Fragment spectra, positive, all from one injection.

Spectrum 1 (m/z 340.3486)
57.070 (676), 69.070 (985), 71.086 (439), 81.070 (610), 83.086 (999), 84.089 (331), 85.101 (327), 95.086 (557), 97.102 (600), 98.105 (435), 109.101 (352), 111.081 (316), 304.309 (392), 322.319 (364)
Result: Small ions: 111.081 C7H11O+, 109.101 C8H13+, 97.102 C7H13+, 95.086 C7H11+, 85.101 C6H13+, 83.086 C6H11+, 81.070 C6H9+, 71.086 C5H11+, 69.070 C5H9+, 57.070 C4H9+. No formula scored well. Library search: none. Elutes at 532 s.

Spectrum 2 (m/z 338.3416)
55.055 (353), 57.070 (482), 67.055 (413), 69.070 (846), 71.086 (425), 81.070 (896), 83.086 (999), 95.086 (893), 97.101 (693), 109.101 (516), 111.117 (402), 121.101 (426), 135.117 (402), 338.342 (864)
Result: Likely formula C22H43NO ([M+H]+, ion C22H44NO+). Class: Fatty Acyls. (p = 0.93). Elutes at 448 s.
Annotated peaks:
338.342: precursor
135.117: C10H15+
121.101: C9H13+
111.117: C8H15+
109.101: C8H13+
97.101: C7H13+
95.086: C7H11+
83.086: C6H11+
81.070: C6H9+
71.086: C5H11+
69.070: C5H9+
67.055: C5H7+
57.070: C4H9+
55.055: C4H7+

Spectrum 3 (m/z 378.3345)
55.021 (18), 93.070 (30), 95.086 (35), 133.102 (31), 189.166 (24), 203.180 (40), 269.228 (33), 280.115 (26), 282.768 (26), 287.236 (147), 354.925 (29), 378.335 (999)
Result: Small ions: 95.086 C7H11+, 93.070 C7H9+. No formula scored well. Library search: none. Elutes at 448 s.

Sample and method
Source: Mus musculus
Instrument: Q Exactive
Study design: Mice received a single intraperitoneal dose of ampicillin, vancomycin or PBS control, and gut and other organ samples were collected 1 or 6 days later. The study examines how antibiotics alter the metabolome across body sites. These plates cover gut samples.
Sample: extract: methanol-water (1:1); material: ileum; method: reverse phase C18, positive ESI, Q Exactive
Dataset: ABX 3D Mouse Plates 1-16
